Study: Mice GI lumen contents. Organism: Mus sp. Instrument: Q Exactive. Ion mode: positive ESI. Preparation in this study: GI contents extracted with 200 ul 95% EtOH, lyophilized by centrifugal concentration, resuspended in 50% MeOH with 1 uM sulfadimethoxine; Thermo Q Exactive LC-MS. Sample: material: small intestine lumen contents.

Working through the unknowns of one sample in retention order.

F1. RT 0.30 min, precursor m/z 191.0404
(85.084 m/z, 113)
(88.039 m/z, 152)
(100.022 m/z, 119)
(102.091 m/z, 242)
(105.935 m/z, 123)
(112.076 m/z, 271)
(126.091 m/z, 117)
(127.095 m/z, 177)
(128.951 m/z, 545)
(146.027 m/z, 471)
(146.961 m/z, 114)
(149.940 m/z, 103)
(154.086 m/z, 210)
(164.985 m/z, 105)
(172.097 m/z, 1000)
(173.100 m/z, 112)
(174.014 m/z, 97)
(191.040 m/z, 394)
No confident formula. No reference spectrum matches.

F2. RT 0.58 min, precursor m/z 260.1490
(70.065 m/z, 213) C4H8N+
(83.060 m/z, 344)
(84.044 m/z, 591) C4H6NO+
(86.096 m/z, 709) C5H12N+
(128.071 m/z, 353) C6H10NO2+
(129.066 m/z, 177)
(132.102 m/z, 546) C6H14NO2+
(136.076 m/z, 164) C8H10NO+
(140.071 m/z, 109) C7H10NO2+
(141.066 m/z, 87)
(143.118 m/z, 94)
(196.134 m/z, 188) C11H18NO2+
(197.129 m/z, 1000)
(214.144 m/z, 784) C11H20NO3+
(242.150 m/z, 806)
(243.134 m/z, 678)
(243.153 m/z, 119)
(260.150 m/z, 302) C12H22NO5+ (precursor)
Tentative composition C12H22NO5+. Class: Carboxylic acids and derivatives.

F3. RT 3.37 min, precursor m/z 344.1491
(89.060 m/z, 54)
(95.049 m/z, 44) C6H7O+
(97.065 m/z, 34)
(99.931 m/z, 25)
(105.034 m/z, 51) C7H5O+
(107.086 m/z, 30)
(109.065 m/z, 31)
(123.080 m/z, 29)
(126.166 m/z, 25)
(170.183 m/z, 26)
(179.034 m/z, 709) C9H7O4+
(180.037 m/z, 54)
(197.045 m/z, 188) C9H9O5+
(198.048 m/z, 30)
(241.086 m/z, 45) C15H13O3+
(283.096 m/z, 1000) C17H15O4+
(284.100 m/z, 211)
(291.195 m/z, 71)
Tentative composition C19H22NO5+.

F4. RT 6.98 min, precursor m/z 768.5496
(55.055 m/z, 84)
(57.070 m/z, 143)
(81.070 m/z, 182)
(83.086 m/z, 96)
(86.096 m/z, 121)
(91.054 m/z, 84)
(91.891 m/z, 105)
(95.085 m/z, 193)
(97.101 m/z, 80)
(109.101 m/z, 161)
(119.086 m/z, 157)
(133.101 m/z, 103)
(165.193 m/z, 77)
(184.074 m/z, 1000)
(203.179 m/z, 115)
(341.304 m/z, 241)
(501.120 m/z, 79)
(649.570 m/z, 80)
By mass alone: 133.101 C10H13+, 119.086 C9H11+, 109.101 C8H13+, 97.101 C7H13+, 95.085 C7H11+, 91.054 C7H7+, 86.096 C5H12N+, 83.086 C6H11+, 81.070 C6H9+, 57.070 C4H9+, 55.055 C4H7+. No confident formula. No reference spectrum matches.
